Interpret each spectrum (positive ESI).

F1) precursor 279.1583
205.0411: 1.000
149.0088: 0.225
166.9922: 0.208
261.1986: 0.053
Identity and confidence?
The ion is C16H23O4+. A better scan would help confirm this. Some main peaks are unassigned, so the spectrum may be mixed. tR 680 s.

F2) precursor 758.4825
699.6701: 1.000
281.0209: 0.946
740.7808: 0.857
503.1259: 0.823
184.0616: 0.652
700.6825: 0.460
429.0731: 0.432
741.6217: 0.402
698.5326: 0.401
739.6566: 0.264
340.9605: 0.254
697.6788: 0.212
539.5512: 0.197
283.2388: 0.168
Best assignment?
Tentative composition C44H64N5O6+. This ion alone may not settle the call. tR 627 s.

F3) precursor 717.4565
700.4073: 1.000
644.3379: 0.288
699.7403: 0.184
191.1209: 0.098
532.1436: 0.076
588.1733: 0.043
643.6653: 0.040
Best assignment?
Tentative composition C42H61N4O6+. A better scan would help confirm this. Some main peaks are unassigned, so the spectrum may be mixed. tR 627 s.

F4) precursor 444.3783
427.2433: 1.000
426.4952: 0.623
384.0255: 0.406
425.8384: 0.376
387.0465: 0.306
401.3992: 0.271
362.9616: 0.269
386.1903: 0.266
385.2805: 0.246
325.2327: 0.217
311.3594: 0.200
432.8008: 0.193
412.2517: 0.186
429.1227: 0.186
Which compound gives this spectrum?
Tentative composition C24H50N3O4+. A better scan would help confirm this. Some main peaks are unassigned, so the spectrum may be mixed. tR 581 s.

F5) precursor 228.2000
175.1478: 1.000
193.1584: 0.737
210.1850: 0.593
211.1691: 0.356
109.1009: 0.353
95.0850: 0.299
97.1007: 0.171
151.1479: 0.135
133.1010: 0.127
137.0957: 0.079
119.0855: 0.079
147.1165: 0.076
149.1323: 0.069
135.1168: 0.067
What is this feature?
Formula: undetermined. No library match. tR 587 s.

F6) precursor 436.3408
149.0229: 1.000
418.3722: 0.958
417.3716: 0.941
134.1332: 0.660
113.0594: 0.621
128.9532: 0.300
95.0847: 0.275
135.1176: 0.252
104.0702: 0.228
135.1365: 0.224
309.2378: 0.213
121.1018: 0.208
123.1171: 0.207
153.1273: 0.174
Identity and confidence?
Tentative composition C26H46NO4+. A better scan would help confirm this. tR 689 s.

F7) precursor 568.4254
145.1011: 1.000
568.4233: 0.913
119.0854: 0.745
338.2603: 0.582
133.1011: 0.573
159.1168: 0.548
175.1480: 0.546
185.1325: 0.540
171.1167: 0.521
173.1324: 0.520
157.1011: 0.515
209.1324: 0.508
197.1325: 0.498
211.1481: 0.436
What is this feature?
Fragments with one fitting formula: 171.1167 C13H15+, 159.1168 C12H15+, 145.1011 C11H13+, 133.1011 C10H13+, 119.0854 C9H11+. Ranked ion formulas (unconfirmed): C36H59NO2P+ (score 0.18, explains 100%). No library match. tR 674 s.

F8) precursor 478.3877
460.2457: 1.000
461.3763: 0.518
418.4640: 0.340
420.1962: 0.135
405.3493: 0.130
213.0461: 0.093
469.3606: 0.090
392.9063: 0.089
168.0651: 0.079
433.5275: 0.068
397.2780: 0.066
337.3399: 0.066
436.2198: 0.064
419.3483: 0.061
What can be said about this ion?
Tentative composition C29H52NO4+. A better scan would help confirm this. Some main peaks are unassigned, so the spectrum may be mixed. tR 689 s.

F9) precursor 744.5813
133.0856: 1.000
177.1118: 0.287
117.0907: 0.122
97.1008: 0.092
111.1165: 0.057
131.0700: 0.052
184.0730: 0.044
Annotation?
Tentatively CCCCCCCCCCCCCCCCOCCOCCOCCOCCOCCOCCOCCOCCOCCOCCOCCO or a related isomer (C38H78O12, [M+NH4]+). Likely class: Organooxygen compounds. tR 586 s.
Ranked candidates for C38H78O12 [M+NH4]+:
CCCCCCCCCCCCCCCCOCCOCCOCCOCCOCCOCCOCCOCCOCCOCCOCCO 62%
none of these 38%

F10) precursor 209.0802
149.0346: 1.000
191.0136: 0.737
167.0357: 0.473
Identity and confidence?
Tentative composition C11H13O4+. A better scan would help confirm this. Some main peaks are unassigned, so the spectrum may be mixed. tR 582 s.

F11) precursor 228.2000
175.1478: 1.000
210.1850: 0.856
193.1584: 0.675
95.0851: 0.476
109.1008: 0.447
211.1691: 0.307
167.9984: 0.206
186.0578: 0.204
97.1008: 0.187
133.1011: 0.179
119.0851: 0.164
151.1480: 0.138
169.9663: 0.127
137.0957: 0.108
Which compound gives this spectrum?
Formula: undetermined. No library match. tR 619 s.

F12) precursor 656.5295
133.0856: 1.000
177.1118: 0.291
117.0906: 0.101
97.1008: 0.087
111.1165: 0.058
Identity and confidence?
Tentatively CCCCCCCCCCCCCCCCOCCOCCOCCOCCOCCOCCOCCOCCOCCO or a related isomer (C34H70O10, [M+NH4]+). Likely class: Organooxygen compounds. tR 606 s.
Ranked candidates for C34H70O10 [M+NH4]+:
CCCCCCCCCCCCCCCCOCCOCCOCCOCCOCCOCCOCCOCCOCCO 63%
none of these 37%

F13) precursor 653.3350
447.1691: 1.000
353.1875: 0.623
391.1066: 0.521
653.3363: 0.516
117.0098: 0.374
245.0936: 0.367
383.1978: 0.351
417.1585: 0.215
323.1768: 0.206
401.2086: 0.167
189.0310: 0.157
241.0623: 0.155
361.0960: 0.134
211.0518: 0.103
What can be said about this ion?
Tentative composition C34H55O8P2+. tR 701 s.

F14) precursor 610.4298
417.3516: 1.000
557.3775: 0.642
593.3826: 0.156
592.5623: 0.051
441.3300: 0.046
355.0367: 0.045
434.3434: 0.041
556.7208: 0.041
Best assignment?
Likely formula C34H56O8 ([M+NH4]+, ion C34H60NO8+). Likely class: Prenol lipids. A better scan would help confirm this. tR 571 s.
Ranked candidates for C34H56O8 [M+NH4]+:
Cc1c(OC2OC(C(=O)O)C(O)C(O)C2O)cc2c(c1C)OC(C)(CCCC(C)CCCC(C)CCCC(C)C)CC2 (in silico) 11%
none of these 89%

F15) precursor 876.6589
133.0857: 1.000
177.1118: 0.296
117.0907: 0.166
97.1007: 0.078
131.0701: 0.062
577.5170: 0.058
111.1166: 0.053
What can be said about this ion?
Likely formula C44H90O15 ([M+NH4]+, ion C44H94NO15+). tR 562 s.
Ranked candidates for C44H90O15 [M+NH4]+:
CCCCCCCCCCCCCCCCOCCOCCOCCOCCOCCOCCOCCOCCOCCOCCOCCOCCOCCOCCO 48%
none of these 52%

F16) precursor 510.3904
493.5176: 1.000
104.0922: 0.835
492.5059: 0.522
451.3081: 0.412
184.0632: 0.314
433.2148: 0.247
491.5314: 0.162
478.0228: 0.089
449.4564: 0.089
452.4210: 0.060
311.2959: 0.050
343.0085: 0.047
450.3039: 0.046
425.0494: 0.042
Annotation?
Tentative composition C26H57NO6P+. A better scan would help confirm this. tR 598 s.

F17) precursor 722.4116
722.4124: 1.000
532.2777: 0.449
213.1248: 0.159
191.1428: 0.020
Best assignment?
[M+Na]+ of C42H57N3O6; best candidate, uncertain: Antioxidant TH-1790, Cc1cc(C(C)(C)C)c(O)c(C)c1Cn1c(=O)n(Cc2c(C)cc(C(C)(C)C)c(O)c2C)c(=O)n(Cc2c(C)cc(C(C)(C)C)c(O)c2C)c1=O. Likely class: Benzene and substituted derivatives. tR 626 s.
Ranked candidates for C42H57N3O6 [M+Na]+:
Antioxidant TH-1790, Cc1cc(C(C)(C)C)c(O)c(C)c1Cn1c(=O)n(Cc2c(C)cc(C(C)(C)C)c(O)c2C)c(=O)n(Cc2c(C)cc(C(C)(C)C)c(O)c2C)c1=O 57%
CCc1cc(Cn2c(=O)n(Cc3cc(CC)c(O)c(C(C)(C)C)c3)c(=O)n(Cc3cc(CC)c(O)c(C(C)(C)C)c3)c2=O)cc(C(C)(C)C)c1O 4%
CC(C)c1cc(Cn2c(=O)n(Cc3cc(C(C)C)c(O)c(C(C)C)c3)c(=O)n(Cc3cc(C(C)C)c(O)c(C(C)C)c3)c2=O)cc(C(C)C)c1O 4%
none of these 35%

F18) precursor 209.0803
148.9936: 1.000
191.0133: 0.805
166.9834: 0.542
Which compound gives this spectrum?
Tentative composition C11H13O4+. A better scan would help confirm this. Some main peaks are unassigned, so the spectrum may be mixed. tR 705 s.

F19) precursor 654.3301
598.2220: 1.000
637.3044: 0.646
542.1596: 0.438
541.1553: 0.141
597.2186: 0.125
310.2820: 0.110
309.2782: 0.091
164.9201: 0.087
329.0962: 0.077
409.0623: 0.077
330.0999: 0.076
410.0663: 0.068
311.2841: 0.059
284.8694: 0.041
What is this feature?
Mass differences fit NH3 to 637.3044. Tentative composition C33H54NO8P2+. This spectrum alone may not be enough to confirm it. Some main peaks are unassigned, so the spectrum may be mixed. tR 574 s.

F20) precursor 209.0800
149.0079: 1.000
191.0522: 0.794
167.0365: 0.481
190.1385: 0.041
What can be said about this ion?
Tentative composition C11H13O4+. A better scan would help confirm this. Some main peaks are unassigned, so the spectrum may be mixed. tR 559 s.

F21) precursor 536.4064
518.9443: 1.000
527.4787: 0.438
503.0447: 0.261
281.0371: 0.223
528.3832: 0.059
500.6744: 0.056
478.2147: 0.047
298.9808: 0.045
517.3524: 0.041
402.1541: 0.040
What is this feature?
The ion is C28H59NO6P+. A better scan would help confirm this. Some main peaks are unassigned, so the spectrum may be mixed. tR 609 s.

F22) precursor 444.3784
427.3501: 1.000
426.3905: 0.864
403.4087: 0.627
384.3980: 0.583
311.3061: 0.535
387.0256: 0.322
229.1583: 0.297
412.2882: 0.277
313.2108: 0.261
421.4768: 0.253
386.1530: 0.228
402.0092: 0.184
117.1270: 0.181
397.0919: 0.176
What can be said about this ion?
Tentative composition C24H50N3O4+. tR 615 s.

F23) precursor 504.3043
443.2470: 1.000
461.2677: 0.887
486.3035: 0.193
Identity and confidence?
The ion is C23H48NNaO7P+. A better scan would help confirm this. Some main peaks are unassigned, so the spectrum may be mixed. tR 561 s.

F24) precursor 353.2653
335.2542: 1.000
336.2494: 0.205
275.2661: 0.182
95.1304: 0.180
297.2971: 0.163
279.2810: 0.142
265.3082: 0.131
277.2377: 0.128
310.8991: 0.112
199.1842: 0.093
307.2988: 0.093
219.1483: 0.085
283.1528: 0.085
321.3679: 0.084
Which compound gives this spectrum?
Mass differences fit H2O to 335.2542. Formula: undetermined. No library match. tR 576 s.

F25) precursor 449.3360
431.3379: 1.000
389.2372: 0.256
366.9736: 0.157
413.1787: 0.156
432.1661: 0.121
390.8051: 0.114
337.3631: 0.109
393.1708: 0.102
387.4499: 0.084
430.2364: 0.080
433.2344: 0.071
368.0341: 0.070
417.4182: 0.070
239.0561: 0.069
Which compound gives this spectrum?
Tentative composition C26H45N2O4+. A better scan would help confirm this. Some main peaks are unassigned, so the spectrum may be mixed. tR 693 s.

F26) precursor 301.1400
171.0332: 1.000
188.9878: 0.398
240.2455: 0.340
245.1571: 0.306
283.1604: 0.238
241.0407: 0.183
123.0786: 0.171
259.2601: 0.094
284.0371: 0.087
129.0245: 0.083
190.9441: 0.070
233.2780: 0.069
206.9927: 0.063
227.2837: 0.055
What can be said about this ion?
Tentative composition C16H22NaO4+. A better scan would help confirm this. tR 700 s.

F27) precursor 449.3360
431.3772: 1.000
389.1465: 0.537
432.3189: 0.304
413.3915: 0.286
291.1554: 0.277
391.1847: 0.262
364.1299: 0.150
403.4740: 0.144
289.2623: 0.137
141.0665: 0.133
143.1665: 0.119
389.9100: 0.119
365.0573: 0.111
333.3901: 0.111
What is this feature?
Tentative composition C26H45N2O4+. A better scan would help confirm this. Some main peaks are unassigned, so the spectrum may be mixed. tR 665 s.

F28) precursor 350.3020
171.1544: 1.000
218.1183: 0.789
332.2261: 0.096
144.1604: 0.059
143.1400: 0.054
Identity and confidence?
The ion is C20H41NNaO2+. This ion alone may not settle the call. tR 646 s.

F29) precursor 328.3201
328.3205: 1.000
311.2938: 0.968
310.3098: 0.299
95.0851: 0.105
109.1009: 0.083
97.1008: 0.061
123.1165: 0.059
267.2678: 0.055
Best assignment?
Mass differences fit NH3 to 311.2938, H2O to 310.3098. Likely NAE 18:0, CCCCCCCCCCCCCCCCCC(=O)NCCO or a close isomer (C20H41NO2, [M+H]+). Likely class: Organonitrogen compounds. tR 645 s.
Ranked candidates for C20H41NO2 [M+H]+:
NAE 18:0, CCCCCCCCCCCCCCCCCC(=O)NCCO 70%
none of these 30%

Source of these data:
MS platform: LTQ Velos ETD
Study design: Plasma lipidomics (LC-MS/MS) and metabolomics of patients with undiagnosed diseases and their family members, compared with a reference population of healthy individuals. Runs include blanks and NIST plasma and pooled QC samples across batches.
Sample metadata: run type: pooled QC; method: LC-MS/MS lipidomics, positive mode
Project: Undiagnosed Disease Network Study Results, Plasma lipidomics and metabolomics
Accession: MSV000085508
